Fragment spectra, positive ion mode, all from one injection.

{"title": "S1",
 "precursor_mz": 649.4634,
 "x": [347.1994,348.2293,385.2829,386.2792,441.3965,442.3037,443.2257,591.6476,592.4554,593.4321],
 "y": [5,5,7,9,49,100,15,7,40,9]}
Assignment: Ion formula probably C42H64O3P+. The selected precursor is its M+2 isotope peak. Retention 24.6 min.

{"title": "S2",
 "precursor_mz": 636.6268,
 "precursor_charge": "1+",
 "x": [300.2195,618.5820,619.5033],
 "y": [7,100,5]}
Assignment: Ion formula probably C41H82NO3+. Some main peaks are unassigned, so the spectrum may be mixed. Retention 24.7 min.

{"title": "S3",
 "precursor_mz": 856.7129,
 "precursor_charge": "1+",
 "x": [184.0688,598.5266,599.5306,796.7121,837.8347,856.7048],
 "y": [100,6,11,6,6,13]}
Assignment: Ion formula probably C50H99NO7P+. Retention 24.5 min.

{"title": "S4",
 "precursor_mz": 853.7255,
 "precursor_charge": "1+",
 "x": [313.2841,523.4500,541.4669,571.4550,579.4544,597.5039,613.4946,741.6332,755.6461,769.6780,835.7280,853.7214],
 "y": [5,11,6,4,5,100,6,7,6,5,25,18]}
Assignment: Ion formula probably C55H97O6+. A better scan would help confirm this. Retention 24.8 min.

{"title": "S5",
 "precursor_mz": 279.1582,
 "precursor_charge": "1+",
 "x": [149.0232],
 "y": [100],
 "ion": ["C8H5O3+"]}
Assignment: C16H23O4+; most likely C16H22O4 as [M+H]+. No structure assigned. Class: Benzene and substituted derivatives. A better scan would help confirm this. Confidence 0.81. Retention 24.6 min.
Candidates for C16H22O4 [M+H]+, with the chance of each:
  Dibutyl phthalate, CCCCOC(=O)c1ccccc1C(=O)OCCCC: 25%
  Diisobutyl phthalate, CC(C)COC(=O)c1ccccc1C(=O)OCC(C)C: 7%
  Octyl hydrogen phthalate, CCCCCCCCOC(=O)c1ccccc1C(=O)O: 5%
  none of these: 63%

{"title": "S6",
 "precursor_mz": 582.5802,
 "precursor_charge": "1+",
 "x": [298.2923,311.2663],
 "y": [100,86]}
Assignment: Composition C37H76NO3+; not identified further. A better scan would help confirm this. Retention 24.8 min.

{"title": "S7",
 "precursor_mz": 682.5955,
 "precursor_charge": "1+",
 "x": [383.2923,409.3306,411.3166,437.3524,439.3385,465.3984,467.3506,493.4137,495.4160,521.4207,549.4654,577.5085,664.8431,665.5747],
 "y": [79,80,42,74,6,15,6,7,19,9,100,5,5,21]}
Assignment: Ion formula probably C41H80NO6+. Some main peaks are unassigned, so the spectrum may be mixed. Retention 24.5 min.

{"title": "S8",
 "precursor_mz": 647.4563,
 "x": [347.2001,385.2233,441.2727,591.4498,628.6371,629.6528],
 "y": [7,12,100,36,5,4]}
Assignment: Composition C42H64O3P+; not identified further. A better scan would help confirm this. Retention 24.8 min.

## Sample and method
Source: Homo sapiens
Run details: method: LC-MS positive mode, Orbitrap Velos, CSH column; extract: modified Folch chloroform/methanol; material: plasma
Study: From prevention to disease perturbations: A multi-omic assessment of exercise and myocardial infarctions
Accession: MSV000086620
